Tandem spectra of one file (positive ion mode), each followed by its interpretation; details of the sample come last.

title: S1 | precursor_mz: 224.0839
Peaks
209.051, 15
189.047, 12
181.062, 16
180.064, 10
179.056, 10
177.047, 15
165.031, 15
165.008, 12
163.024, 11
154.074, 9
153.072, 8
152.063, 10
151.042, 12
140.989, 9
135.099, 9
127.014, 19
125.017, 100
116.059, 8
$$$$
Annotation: Best ion formula, uncertain: C12H15ClNO+. Much of the strong signal is not assigned to this ion. It comes off at 3.5 min.

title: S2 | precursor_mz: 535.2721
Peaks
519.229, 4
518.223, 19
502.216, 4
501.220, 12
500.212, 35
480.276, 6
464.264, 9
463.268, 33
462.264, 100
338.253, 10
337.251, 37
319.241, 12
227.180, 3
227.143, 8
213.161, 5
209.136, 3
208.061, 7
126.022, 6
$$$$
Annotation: Best ion formula, uncertain: C27H44NaO7S+. This ion alone may not settle the call. It comes off at 3.7 min.

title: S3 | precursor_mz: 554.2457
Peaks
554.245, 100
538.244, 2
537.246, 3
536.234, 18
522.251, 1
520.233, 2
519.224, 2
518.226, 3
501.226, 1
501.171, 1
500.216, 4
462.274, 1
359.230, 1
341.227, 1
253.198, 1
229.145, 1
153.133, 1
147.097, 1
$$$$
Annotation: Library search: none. No formula scored well. Precursor loses H2O to 536.234, 2 H2O to 518.226, 3 H2O to 500.216. It comes off at 3.7 min.

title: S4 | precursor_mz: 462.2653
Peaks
462.268, 65 C26H40NO4S+ (precursor)
337.249, 89
320.243, 21
319.241, 61 C24H31+ loss of C2H9NO4S
227.176, 49
227.144, 90 C16H19O+
213.163, 72 C16H21+
211.144, 24
209.134, 68 C16H17+
208.062, 81 C7H14NO4S+
199.149, 65 C15H19+
185.132, 36 C14H17+
183.117, 26 C14H15+
171.118, 27
159.117, 38 C12H15+
157.102, 22 C12H13+
145.105, 23 C8H17S+
126.022, 100 C2H8NO3S+
$$$$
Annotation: Best ion formula, uncertain: C26H40NO4S+. It comes off at 3.8 min.

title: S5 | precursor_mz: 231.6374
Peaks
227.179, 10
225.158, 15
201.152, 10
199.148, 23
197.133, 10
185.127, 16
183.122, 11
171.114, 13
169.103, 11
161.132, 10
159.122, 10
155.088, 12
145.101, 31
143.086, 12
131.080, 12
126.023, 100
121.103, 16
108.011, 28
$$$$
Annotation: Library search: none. No formula scored well. It comes off at 3.8 min.

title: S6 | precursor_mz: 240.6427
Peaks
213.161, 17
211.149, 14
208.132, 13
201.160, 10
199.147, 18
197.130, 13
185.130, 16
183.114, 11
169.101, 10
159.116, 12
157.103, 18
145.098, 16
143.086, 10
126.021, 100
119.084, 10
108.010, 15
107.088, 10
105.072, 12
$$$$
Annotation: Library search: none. No formula scored well. It comes off at 3.8 min.

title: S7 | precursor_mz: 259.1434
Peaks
259.143, 18 C15H19N2O2+ (precursor)
232.152, 12
232.129, 7
231.150, 100 C14H19N2O+ loss of CO
229.097, 7 C13H13N2O2+ loss of C2H6
216.131, 20
215.118, 9 C13H15N2O+ loss of C2H4O
214.121, 10 C14H16NO+ loss of CH3NO
203.153, 12 C13H19N2+ loss of C2O2
203.120, 7
201.098, 8
189.104, 8 C11H13N2O+ loss of C4H6O
188.132, 14
187.127, 8
174.116, 10
174.101, 6
138.091, 9 C8H12NO+ loss of C7H7NO
122.060, 10 C7H8NO+ loss of C8H11NO
$$$$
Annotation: C15H19N2O2+; most likely C15H18N2O2 as [M+H]+. No structure assigned. It comes off at 4.0 min.
Chance of each structure for C15H18N2O2 [M+H]+: CCC1=C(C)C(=O)NC1=Cc1[nH]c(C=O)c(C)c1C, p=0.13; none of these, p=0.87

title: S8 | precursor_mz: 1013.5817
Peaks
520.270, 3
516.296, 5
500.289, 8
499.290, 30
498.287, 100
482.280, 6
481.278, 20
480.276, 69
464.271, 5
463.269, 14
462.266, 48
373.272, 3
356.267, 3
355.261, 11
338.253, 2
337.252, 10
309.257, 5 C23H33+
$$$$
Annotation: Best ion formula, uncertain: C52H89N2O13S2+. This ion alone may not settle the call. It comes off at 4.2 min.

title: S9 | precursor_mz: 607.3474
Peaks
607.356, 13
590.343, 13
589.343, 26
414.303, 22
413.303, 73
396.299, 33
395.291, 100
377.289, 26
327.229, 13
299.236, 26
253.195, 17 C19H25+
216.182, 14
215.180, 76 C16H23+
213.169, 10 C8H22N4NaO+
179.110, 27
165.086, 12 C5H13N2O4+
123.081, 10 C8H11O+
121.065, 17 C8H9O+
$$$$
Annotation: Best ion formula, uncertain: C32H48N4NaO6+. This ion alone may not settle the call. It comes off at 4.4 min.

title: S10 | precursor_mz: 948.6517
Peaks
488.300, 6
483.340, 3
468.322, 4
467.319, 26
466.314, 87
464.283, 10
449.307, 12
448.304, 40
432.299, 4
431.297, 28
430.294, 91
426.300, 5 C27H40NO3+
414.291, 4
413.286, 28
412.283, 100
338.255, 5
337.250, 19
319.241, 3
$$$$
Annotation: Best ion formula, uncertain: C52H90N3O12+. This ion alone may not settle the call. It comes off at 4.6 min.

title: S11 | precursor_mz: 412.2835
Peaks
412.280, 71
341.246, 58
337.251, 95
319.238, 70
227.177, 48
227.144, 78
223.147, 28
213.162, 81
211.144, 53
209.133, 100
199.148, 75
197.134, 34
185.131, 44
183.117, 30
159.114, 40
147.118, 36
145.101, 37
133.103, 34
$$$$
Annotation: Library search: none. No formula scored well. Precursor loses C2H5NO2 to 337.251. Fragments with one fitting formula: 147.118 C11H15+. It comes off at 4.6 min.

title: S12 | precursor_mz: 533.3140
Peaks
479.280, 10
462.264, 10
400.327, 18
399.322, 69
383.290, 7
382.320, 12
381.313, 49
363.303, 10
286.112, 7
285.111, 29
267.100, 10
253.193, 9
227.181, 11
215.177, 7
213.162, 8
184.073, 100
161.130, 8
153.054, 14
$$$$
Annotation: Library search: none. No formula scored well. It comes off at 4.8 min.

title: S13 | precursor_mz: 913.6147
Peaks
470.288, 3
466.316, 4 C26H44NO6+
450.310, 4
449.307, 28
448.304, 100
431.297, 7
430.293, 32 C26H40NO4+
426.300, 4
413.289, 9
412.283, 34 C26H38NO3+
374.280, 3
373.275, 10 C24H37O3+
356.265, 4
355.260, 18
338.258, 4
337.250, 15
319.235, 3
309.257, 14 C23H33+
$$$$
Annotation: Best ion formula, uncertain: C52H85N2O11+. This scan alone may not settle the call. It comes off at 4.8 min.
Chance of each structure for C52H84N2O11 [M+H]+: CC(CCC(=O)NCC(=O)OC1CCC2(C)C(C1)CC(O)C1C2CC(O)C2(C)C(C(C)CCC(=O)NCC(=O)O)CCC12)C1CCC2C3C(O)CC4CC(O)CCC4(C)C3CC(O)C12C, p=0.25; CC(CCC(=O)NCC(=O)OC1CC2C(C(O)CC3CC(O)CCC32C)C2CCC(C(C)CCC(=O)C(N)C(=O)O)C12C)C1CCC2C3C(O)CC4CC(O)CCC4(C)C3CC(O)C12C, p=0.06; none of these, p=0.69

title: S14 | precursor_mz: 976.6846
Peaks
502.315, 4
481.332, 17
480.331, 54
464.281, 11 C29H38NO4+
463.322, 7 C31H43O3+
462.322, 25 C27H44NO5+
448.303, 3
445.313, 16
444.309, 63
430.294, 6
428.305, 3
427.302, 28
426.299, 100
413.286, 3
412.285, 11 C26H38NO3+
338.254, 5
337.251, 21
319.244, 4
$$$$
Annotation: Best ion formula, uncertain: C54H94N3O12+. This ion alone may not settle the call. It comes off at 4.9 min.

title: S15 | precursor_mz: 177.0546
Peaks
167.033, 2
150.027, 13
149.023, 100 C8H5O3+ loss of C2H4
122.027, 3
121.029, 44 C7H5O2+ loss of C3H4O
$$$$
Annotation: Tentatively Monoethyl phthalate, CCOC(=O)c1ccccc1C(=O)O (C10H10O4, [M+H-H2O]+). It comes off at 4.9 min.
Chance of each structure for C10H10O4 [M+H-H2O]+: Monoethyl phthalate, CCOC(=O)c1ccccc1C(=O)O, p=0.60; none of these, p=0.40

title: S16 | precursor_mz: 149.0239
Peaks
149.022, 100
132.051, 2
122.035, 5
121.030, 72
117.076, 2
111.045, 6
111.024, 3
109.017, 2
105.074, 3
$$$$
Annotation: Best ion formula, uncertain: C8H5O3+. This scan alone may not settle the call. It comes off at 4.9 min.

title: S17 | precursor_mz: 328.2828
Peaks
253.197, 7
233.037, 8
200.165, 10 C11H22NO2+ loss of C8H16O
187.151, 10
186.147, 37
184.203, 12
173.135, 9
168.137, 8 C10H18NO+ loss of C9H20O2
154.122, 24 C9H16NO+ loss of C10H22O2
147.115, 11 C11H15+ loss of C8H23NO3
142.157, 21
135.117, 8 C10H15+ loss of C9H23NO3
129.150, 13
128.144, 100 C8H18N+
128.116, 14
121.102, 8 C9H13+
119.091, 11
117.074, 8
$$$$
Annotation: Best ion formula, uncertain: C19H38NO3+. It comes off at 4.9 min.
Chance of each structure for C19H37NO3 [M+H]+: 3-[dibutyl-[(Z)-2-hydroxyoct-1-enyl]azaniumyl]propanoate, CCCCCCC(O)=C[N+](CCCC)(CCCC)CCC(=O)[O-], p=0.13; 3-[dibutyl-[(Z)-2-hydroxyoct-2-enyl]azaniumyl]propanoate, CCCCCC=C(O)C[N+](CCCC)(CCCC)CCC(=O)[O-], p=0.05; none of these, p=0.82

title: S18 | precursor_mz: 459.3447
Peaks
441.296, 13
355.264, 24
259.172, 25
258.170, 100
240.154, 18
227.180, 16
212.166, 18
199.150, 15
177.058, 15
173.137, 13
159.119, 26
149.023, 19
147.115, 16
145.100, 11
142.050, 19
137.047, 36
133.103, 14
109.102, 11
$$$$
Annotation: Best ion formula, uncertain: C29H47O4+. Much of the strong signal is not assigned to this ion. It comes off at 4.9 min.

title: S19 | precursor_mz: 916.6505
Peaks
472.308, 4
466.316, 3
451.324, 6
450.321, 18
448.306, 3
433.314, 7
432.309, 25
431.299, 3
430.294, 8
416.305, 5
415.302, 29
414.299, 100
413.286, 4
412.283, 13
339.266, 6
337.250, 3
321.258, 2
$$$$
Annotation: Best ion formula, uncertain: C52H90N3O10+. This ion alone may not settle the call. It comes off at 5.2 min.

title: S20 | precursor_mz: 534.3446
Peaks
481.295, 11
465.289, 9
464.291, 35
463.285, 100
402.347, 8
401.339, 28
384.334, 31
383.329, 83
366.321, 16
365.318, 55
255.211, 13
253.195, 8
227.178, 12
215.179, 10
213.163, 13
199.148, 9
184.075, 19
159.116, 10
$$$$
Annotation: Best ion formula, uncertain: C27H52NO7S+. It comes off at 5.4 min.

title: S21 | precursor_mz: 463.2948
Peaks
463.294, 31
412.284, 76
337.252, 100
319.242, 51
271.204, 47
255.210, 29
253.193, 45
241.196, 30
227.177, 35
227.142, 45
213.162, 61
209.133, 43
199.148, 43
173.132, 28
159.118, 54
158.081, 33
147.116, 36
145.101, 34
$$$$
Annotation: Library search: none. Tentative formulas, best first: C29H39N2O3+ 0.12. Fragments with one fitting formula: 159.118 C12H15+. It comes off at 5.4 min.

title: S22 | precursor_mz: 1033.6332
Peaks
522.379, 5
518.319, 7
517.310, 15
499.303, 5
486.356, 6
483.297, 8
482.300, 32
481.296, 100
468.349, 4
465.287, 9
464.288, 30
463.285, 96
462.263, 6
459.316, 5 C25H47O5S+
401.339, 20 C27H45O2+
384.332, 4
383.330, 14 C27H43O+
365.319, 5 C27H41+
$$$$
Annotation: Best ion formula, uncertain: C54H97O14S2+. It comes off at 5.4 min.

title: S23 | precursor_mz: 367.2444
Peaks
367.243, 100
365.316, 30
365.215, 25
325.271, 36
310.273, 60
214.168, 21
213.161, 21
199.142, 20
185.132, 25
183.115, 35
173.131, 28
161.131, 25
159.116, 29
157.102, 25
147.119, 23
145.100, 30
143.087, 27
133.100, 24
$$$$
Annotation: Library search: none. No formula scored well. Fragments with one fitting formula: 157.102 C12H13+. It comes off at 5.4 min.

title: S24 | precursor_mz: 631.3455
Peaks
631.344, 21 C33H52NaO10+ (precursor)
497.325, 5
457.320, 4
456.317, 29
456.241, 2
455.312, 100 C27H44NaO4+ loss of C6H8O6
449.250, 3
438.306, 4
437.300, 13 C27H42NaO3+ loss of C6H10O7
273.219, 5
256.213, 6
255.210, 19
199.022, 3
$$$$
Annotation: C33H52NaO10+; most likely C33H52O10 as [M+Na]+. No structure assigned. It comes off at 5.5 min.

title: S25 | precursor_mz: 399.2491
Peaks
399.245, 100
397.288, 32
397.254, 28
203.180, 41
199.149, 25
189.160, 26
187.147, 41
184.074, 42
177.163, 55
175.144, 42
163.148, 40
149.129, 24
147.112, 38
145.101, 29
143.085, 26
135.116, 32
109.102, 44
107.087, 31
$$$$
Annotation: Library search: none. No formula scored well. Fragments with one fitting formula: 163.148 C12H19+, 145.101 C11H13+, 109.102 C8H13+. It comes off at 6.0 min.

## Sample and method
Source given for the study: animalia
Instrument: maXis
Preparation in this study: Bile extracts, positive mode LC-MS/MS on a Bruker maXis instrument.
Material: bile
Method: positive mode LC-MS/MS, maXis
Title: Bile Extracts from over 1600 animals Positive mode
